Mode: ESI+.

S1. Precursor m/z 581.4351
81.071=19% (C6H9+)
83.086=7% (C6H11+)
95.086=18% (C7H11+)
97.102=6% (C7H13+)
107.086=8% (C8H11+)
109.101=27% (C8H13+)
121.102=8% (C9H13+)
123.117=14% (C9H15+)
131.944=6%
135.117=22% (C10H15+)
137.132=10% (C10H17+)
149.133=22% (C11H17+)
161.132=7%
163.148=9% (C12H19+)
175.147=7%
177.162=6%
187.076=71% (C12H11O2+)
189.164=6% (C14H21+)
191.181=6% (C14H23+)
203.180=9% (C15H23+)
217.195=7%
227.107=21%
253.121=10%
325.925=6%
395.367=11%
443.690=7%
499.349=7%
581.437=100% (precursor)
Result: Ion formula probably C41H57O2+. RT = 2146 s.
Chance of each structure for C41H56O2 [M+H]+: menaquinone 6, CC(C)=CCCC(C)=CCCC(C)=CCCC(C)=CCCC(C)=CCCC(C)=CCC1=C(C)C(=O)c2ccccc2C1=O, p=43%; CC(C)=CCCC(C)=CCCC(C)=CCC1=C(CC=C(C)CCC=C(C)CCC=C(C)C)C(=O)c2c(C)cccc2C1=O, p=5%; other, p=52%

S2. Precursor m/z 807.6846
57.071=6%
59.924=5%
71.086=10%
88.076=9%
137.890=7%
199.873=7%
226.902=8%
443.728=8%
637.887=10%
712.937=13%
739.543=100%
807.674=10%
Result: Low-mass fragments fit 88.076 C4H10NO+, 71.086 C5H11+. RT = 2147 s

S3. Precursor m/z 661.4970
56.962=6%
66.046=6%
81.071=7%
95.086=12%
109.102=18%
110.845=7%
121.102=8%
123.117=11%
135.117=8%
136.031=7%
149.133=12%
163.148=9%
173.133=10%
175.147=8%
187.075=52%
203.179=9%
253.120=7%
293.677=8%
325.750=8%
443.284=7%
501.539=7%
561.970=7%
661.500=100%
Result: Low-mass fragments fit 149.133 C11H17+, 135.117 C10H15+, 123.117 C9H15+, 121.102 C9H13+, 109.102 C8H13+, 95.086 C7H11+. RT = 2147 s

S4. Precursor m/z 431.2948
81.070=6% (C6H9+)
95.086=12% (C7H11+)
97.102=3% (C7H13+)
107.086=5% (C8H11+)
109.101=13% (C8H13+)
121.101=9% (C9H13+)
123.117=6% (C9H15+)
135.117=10% (C10H15+)
149.132=12% (C11H17+)
163.148=7% (C12H19+)
171.080=5% (C12H11O+)
175.148=3% (C13H19+)
177.164=6% (C13H21+)
187.075=39% (C12H11O2+)
189.163=4%
191.180=11% (C14H23+)
211.111=3%
213.092=12% (C14H13O2+)
227.107=10% (C15H15O2+)
245.226=7%
253.122=10%
255.138=3% (C17H19O2+)
257.226=5%
281.154=3% (C19H21O2+)
297.184=4%
349.217=4% (C24H29O2+ (loss of C6H10))
413.283=13%
431.294=100% (precursor)
Result: Tentatively CC=CCCC(C)=CCCC(C)=CCCC(C)=CCC1=C(C)C(=O)c2ccccc2C1=O or a related isomer (C30H38O2, [M+H]+). Likely class: Prenol lipids. RT = 2147 s

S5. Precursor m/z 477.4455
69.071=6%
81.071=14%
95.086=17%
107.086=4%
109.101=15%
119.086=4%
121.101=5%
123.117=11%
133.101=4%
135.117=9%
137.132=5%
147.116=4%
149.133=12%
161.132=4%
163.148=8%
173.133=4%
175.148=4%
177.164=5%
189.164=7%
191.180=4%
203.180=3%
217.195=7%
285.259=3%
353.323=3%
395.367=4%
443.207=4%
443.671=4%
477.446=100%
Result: Candidate ion formulas, none certain: C35H57+, score 0.71. Assuming C35H57+: main product ions: 353.323 C26H41+, 285.259 C21H33+, 203.180 C15H23+, 191.180 C14H23+, 189.164 C14H21+, 177.164 C13H21+, 175.148 C13H19+, 173.133 C13H17+, 163.148 C12H19+, 161.132 C12H17+, 149.133 C11H17+, 137.132 C10H17+, 135.117 C10H15+, 133.101 C10H13+, 123.117 C9H15+, 121.101 C9H13+, 119.086 C9H11+, 109.101 C8H13+, 107.086 C8H11+, 95.086 C7H11+, 81.071 C6H9+, 69.071 C5H9+. RT = 2148 s

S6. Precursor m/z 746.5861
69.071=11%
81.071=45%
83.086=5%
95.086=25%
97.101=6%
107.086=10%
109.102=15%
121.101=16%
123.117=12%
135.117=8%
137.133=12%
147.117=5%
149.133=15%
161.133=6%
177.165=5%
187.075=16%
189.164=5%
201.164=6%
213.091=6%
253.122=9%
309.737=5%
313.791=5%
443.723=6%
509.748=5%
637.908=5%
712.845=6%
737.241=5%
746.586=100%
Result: Low-mass fragments fit 161.133 C12H17+, 149.133 C11H17+, 147.117 C11H15+, 137.133 C10H17+, 123.117 C9H15+, 121.101 C9H13+, 109.102 C8H13+, 107.086 C8H11+, 97.101 C7H13+, 95.086 C7H11+, 83.086 C6H11+, 81.071 C6H9+, 69.071 C5H9+. RT = 2150 s

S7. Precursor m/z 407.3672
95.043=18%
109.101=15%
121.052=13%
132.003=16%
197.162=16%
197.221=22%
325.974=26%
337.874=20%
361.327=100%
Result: Losses from the precursor: C2H6O to 361.327. Low-mass fragments fit 121.052 C5H5N4+. RT = 2151 s

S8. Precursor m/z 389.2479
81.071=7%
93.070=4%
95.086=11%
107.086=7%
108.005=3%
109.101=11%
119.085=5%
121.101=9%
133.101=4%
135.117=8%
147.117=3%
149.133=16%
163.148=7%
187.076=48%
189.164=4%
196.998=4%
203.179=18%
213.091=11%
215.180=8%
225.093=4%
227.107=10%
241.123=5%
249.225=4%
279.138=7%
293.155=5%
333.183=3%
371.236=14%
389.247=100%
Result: Low-mass fragments fit 149.133 C11H17+, 121.101 C9H13+, 119.085 C9H11+, 109.101 C8H13+, 107.086 C8H11+, 95.086 C7H11+, 93.070 C7H9+, 81.071 C6H9+. RT = 2152 s

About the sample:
Organism or sample type: Natronolimnobius baerhuensis
MS platform: Q Exactive
Material: archaeal cells, intact polar lipids
Strain: JCM 12253
Title: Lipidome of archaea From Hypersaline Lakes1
